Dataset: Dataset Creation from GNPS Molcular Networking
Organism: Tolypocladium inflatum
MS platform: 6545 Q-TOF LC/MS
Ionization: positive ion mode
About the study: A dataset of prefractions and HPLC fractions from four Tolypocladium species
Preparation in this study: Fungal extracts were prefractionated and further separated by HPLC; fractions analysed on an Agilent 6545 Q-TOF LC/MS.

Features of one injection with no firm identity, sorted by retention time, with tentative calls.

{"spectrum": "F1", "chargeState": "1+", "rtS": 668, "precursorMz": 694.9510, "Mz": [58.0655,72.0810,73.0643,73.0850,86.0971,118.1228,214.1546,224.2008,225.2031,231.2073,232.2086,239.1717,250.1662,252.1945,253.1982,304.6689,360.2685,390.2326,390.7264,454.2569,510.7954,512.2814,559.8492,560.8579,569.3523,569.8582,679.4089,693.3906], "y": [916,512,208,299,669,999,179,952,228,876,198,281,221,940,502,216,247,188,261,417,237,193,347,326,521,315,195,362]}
Fragments with one fitting formula: 118.1228 C6H16NO+, 86.0971 C5H12N+, 72.0810 C4H10N+, 58.0655 C3H8N+. Possible markers: 86.0971 (leucine or isoleucine immonium).

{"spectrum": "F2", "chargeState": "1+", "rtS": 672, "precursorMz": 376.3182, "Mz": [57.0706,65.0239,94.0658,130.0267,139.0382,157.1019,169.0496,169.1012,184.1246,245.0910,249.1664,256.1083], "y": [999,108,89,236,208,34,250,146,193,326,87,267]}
Fragments with one fitting formula: 169.1012 C13H13+, 94.0658 C6H8N+, 57.0706 C4H9+.

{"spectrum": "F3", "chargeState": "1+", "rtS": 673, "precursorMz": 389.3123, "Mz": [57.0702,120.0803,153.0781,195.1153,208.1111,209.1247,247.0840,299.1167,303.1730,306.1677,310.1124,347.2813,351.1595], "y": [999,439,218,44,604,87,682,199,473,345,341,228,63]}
Tentative composition C22H42N2NaO2+. This ion alone may not settle the call.
